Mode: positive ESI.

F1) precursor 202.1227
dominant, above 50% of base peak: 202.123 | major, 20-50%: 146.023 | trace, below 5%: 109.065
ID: Tentative composition C13H16NO+. Retention time: 15.7 min.

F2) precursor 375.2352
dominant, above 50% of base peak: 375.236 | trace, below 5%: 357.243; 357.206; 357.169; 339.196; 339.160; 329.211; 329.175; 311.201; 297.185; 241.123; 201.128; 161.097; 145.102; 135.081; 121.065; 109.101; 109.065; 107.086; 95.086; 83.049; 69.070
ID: Composition C17H36NaO7+; not identified further. Another ion of the same compound would help confirm this. Retention time: 15.5 min.

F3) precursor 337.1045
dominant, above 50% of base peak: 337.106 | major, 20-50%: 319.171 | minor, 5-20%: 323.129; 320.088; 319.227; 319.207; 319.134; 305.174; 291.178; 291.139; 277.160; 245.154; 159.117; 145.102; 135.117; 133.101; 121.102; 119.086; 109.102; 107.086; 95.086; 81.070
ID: Tentative composition C18H18NaO5+. Retention time: 18.0 min.

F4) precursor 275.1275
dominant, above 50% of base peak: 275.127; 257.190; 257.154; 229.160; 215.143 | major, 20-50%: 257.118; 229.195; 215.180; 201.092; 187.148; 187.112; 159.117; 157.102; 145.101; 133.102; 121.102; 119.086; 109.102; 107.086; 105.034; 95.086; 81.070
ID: Composition C16H19O4+; not identified further. Retention time: 17.3 min.
Peaks:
- 81.070 C6H9+
- 95.086 C7H11+
- 105.034 C7H5O+
- 107.086 C8H11+
- 109.102 C8H13+
- 119.086 C9H11+
- 121.102 C9H13+
- 133.102 C10H13+
- 145.101 C11H13+
- 157.102 C12H13+
- 159.117 C12H15+
- 187.112 C13H15O+
- 187.148 C14H19+
- 201.092 C13H13O2+
- 257.118 C16H17O3+
- 275.127 precursor

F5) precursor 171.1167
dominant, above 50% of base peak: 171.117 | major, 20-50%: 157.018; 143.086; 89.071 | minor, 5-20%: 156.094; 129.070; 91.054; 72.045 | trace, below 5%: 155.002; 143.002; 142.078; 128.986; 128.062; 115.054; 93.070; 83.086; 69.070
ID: Tentative composition C13H15+. Retention time: 17.1 min.
Peaks:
- 83.086 C6H11+
- 91.054 C7H7+
- 93.070 C7H9+
- 129.070 C10H9+
- 143.086 C11H11+
- 156.094 C12H12+•
- 171.117 precursor

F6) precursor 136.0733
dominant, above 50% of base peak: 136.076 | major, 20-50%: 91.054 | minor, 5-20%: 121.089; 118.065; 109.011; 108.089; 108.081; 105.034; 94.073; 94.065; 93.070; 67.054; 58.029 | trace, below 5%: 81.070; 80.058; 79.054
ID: Low-mass fragments fit 94.065 C6H8N+, 81.070 C6H9+, 67.054 C5H7+, 58.029 C2H4NO+. Formula: undetermined. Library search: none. Retention time: 12.1 min.

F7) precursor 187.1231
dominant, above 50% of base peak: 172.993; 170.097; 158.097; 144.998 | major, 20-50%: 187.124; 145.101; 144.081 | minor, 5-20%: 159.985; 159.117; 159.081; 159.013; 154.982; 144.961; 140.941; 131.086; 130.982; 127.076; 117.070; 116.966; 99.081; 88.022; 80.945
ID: Ion C12H15N2+, likely [M+H]+ of C12H14N2; structure open. Retention time: 11.9 min.

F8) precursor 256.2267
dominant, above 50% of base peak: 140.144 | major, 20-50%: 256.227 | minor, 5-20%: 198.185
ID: Ion C15H30NO2+, likely [M+H]+ of C15H29NO2; structure open. Retention time: 11.7 min.
Peaks:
- 140.144 C9H18N+
- 198.185 C12H24NO+
- 256.227 precursor

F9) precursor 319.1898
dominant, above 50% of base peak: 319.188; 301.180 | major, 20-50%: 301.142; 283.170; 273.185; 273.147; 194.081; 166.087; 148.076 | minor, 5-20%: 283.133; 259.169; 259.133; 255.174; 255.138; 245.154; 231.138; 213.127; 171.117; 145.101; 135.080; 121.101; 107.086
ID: Precursor loses H2O to 301.180, 2 H2O to 283.170, CH2O2 to 273.185, C2H6O to 273.147. Low-mass fragments fit 171.117 C13H15+, 145.101 C11H13+, 121.101 C9H13+, 107.086 C8H11+. Formula: undetermined. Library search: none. Retention time: 14.8 min.

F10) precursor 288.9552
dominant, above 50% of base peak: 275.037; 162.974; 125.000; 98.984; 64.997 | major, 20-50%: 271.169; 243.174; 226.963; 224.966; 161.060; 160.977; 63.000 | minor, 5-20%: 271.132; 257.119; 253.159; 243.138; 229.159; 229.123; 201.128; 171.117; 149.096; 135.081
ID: Formula: undetermined. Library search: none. Retention time: 15.3 min.

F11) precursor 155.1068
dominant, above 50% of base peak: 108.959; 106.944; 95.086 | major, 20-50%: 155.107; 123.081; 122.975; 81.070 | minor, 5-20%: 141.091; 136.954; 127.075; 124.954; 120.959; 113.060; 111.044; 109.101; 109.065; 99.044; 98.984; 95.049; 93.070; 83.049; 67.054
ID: Ion C9H15O2+, likely [M+H]+ of C9H14O2; structure open. Retention time: 17.0 min.
Peaks:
- 67.054 C5H7+
- 81.070 C6H9+
- 83.049 C5H7O+
- 93.070 C7H9+
- 95.049 C6H7O+
- 95.086 C7H11+
- 99.044 C5H7O2+
- 109.065 C7H9O+
- 109.101 C8H13+
- 111.044 C6H7O2+
- 113.060 C6H9O2+
- 123.081 C8H11O+
- 127.075 C7H11O2+
- 141.091 C8H13O2+
- 155.107 precursor

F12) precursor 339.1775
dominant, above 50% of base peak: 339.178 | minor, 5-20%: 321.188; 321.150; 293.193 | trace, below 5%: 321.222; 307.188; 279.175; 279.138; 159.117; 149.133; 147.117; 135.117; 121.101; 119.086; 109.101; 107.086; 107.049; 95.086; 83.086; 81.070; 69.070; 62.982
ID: Low-mass fragments fit 159.117 C12H15+, 149.133 C11H17+, 147.117 C11H15+, 135.117 C10H15+, 121.101 C9H13+, 119.086 C9H11+, 109.101 C8H13+, 107.086 C8H11+, 107.049 C7H7O+, 95.086 C7H11+, 83.086 C6H11+, 81.070 C6H9+, 69.070 C5H9+. Formula: undetermined. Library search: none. Retention time: 18.1 min.

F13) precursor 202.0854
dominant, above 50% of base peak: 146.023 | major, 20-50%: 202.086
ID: Tentatively Desethylterbuthylazine, CC(C)(C)Nc1nc(N)nc(Cl)n1 (C7H12ClN5, [M+H]+). Class: Triazines. Retention time: 15.7 min.
Possible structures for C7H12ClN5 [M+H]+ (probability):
- 0.65 Desethylterbuthylazine, CC(C)(C)Nc1nc(N)nc(Cl)n1
- 0.07 2-N-butan-2-yl-6-chloro-1,3,5-triazine-2,4-diamine, CCC(C)Nc1nc(N)nc(Cl)n1
- 0.28 none of these

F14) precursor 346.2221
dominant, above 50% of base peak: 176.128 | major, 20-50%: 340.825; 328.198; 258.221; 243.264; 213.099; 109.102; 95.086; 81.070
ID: Low-mass fragments fit 109.102 C8H13+, 95.086 C7H11+, 81.070 C6H9+. Formula: undetermined. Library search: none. Retention time: 17.5 min.

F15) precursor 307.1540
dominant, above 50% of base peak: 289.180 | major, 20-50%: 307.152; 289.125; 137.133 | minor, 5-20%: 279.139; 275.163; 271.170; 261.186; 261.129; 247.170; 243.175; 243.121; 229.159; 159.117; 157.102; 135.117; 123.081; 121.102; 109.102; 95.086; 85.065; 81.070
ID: Tentative composition C17H23O5+. This scan alone may not settle the call. Retention time: 17.3 min.

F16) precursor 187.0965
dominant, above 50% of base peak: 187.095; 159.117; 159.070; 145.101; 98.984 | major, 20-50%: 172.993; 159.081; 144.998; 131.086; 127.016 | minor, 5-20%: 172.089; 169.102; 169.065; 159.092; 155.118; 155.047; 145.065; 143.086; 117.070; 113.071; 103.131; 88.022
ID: Tentative composition C9H15O4+. Another ion of the same compound would help confirm this. Retention time: 14.2 min.

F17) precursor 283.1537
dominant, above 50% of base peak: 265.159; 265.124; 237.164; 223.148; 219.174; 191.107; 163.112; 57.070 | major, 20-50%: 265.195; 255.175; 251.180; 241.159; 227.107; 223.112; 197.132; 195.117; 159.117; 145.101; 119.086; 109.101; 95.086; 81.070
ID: Composition C15H23O5+; not identified further. This scan alone may not settle the call. Retention time: 17.7 min.

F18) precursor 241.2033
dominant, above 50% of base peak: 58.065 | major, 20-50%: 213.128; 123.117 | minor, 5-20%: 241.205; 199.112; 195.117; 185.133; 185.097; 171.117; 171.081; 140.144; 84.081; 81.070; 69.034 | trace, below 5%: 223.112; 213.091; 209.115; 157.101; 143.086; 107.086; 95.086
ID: Low-mass fragments fit 140.144 C9H18N+, 84.081 C5H10N+, 58.065 C3H8N+. Formula: undetermined. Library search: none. Retention time: 14.1 min.

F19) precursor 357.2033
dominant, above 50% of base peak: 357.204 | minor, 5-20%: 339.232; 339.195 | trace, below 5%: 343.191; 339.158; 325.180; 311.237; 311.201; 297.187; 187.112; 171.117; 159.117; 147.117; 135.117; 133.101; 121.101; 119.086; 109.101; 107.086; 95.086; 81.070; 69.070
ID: Ion C20H30NaO4+, likely [M+Na]+ of C20H30O4; structure open. Retention time: 18.0 min.
Peaks:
- 69.070 C5H9+
- 81.070 C6H9+
- 95.086 C7H11+
- 107.086 C8H11+
- 109.101 C8H13+
- 119.086 C9H11+
- 121.101 C9H13+
- 133.101 C10H13+
- 135.117 C10H15+
- 147.117 C11H15+
- 159.117 C12H15+
- 171.117 C13H15+
- 187.112 C13H15O+
- 297.187 C20H25O2+
- 339.195 C20H28NaO3+
- 357.204 precursor

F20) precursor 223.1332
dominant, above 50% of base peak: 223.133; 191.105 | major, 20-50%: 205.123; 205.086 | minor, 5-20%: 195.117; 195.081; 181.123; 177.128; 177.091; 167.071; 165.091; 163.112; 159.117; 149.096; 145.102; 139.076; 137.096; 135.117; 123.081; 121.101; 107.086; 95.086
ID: Ion C13H19O3+, likely [M+H]+ of C13H18O3; structure open. Retention time: 14.5 min.
Peaks:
- 95.086 C7H11+
- 107.086 C8H11+
- 121.101 C9H13+
- 123.081 C8H11O+
- 135.117 C10H15+
- 137.096 C9H13O+
- 139.076 C8H11O2+
- 145.102 C11H13+
- 149.096 C10H13O+
- 159.117 C12H15+
- 163.112 C11H15O+
- 165.091 C10H13O2+
- 167.071 C9H11O3+
- 177.091 C11H13O2+
- 177.128 C12H17O+
- 181.123 C11H17O2+
- 205.123 C13H17O2+
- 223.133 precursor

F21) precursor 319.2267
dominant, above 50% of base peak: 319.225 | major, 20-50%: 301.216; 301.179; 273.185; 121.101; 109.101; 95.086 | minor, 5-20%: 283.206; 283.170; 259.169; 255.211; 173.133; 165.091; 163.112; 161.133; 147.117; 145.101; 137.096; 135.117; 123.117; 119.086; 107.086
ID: Composition C20H31O3+; not identified further. Retention time: 18.1 min.
Peaks:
- 95.086 C7H11+
- 107.086 C8H11+
- 109.101 C8H13+
- 119.086 C9H11+
- 121.101 C9H13+
- 123.117 C9H15+
- 135.117 C10H15+
- 137.096 C9H13O+
- 145.101 C11H13+
- 147.117 C11H15+
- 161.133 C12H17+
- 163.112 C11H15O+
- 165.091 C10H13O2+
- 173.133 C13H17+
- 255.211 C19H27+
- 259.169 C17H23O2+
- 273.185 C18H25O2+
- 283.206 C20H27O+
- 301.216 C20H29O2+
- 319.225 precursor

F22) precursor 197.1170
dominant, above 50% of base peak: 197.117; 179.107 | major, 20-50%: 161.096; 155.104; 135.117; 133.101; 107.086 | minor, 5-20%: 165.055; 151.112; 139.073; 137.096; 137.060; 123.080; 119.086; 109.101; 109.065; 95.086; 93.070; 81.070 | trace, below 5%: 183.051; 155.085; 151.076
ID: Ion C11H17O3+, likely [M+H]+ of C11H16O3; structure open. Retention time: 12.6 min.
Peaks:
- 81.070 C6H9+
- 93.070 C7H9+
- 95.086 C7H11+
- 107.086 C8H11+
- 109.065 C7H9O+
- 109.101 C8H13+
- 119.086 C9H11+
- 123.080 C8H11O+
- 133.101 C10H13+
- 135.117 C10H15+
- 137.060 C8H9O2+
- 137.096 C9H13O+
- 151.076 C9H11O2+
- 151.112 C10H15O+
- 161.096 C11H13O+
- 179.107 C11H15O2+
- 197.117 precursor
Possible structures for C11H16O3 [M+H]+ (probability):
- 0.26 Loliolide, CC1(C)CC(O)CC2(C)OC(=O)C=C12
- 0.03 2-acetyl-4,4,6-trimethylcyclohexane-1,3-dione, CC(=O)C1C(=O)C(C)CC(C)(C)C1=O
- 0.71 none of these

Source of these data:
Instrument: Q Exactive HF
Sample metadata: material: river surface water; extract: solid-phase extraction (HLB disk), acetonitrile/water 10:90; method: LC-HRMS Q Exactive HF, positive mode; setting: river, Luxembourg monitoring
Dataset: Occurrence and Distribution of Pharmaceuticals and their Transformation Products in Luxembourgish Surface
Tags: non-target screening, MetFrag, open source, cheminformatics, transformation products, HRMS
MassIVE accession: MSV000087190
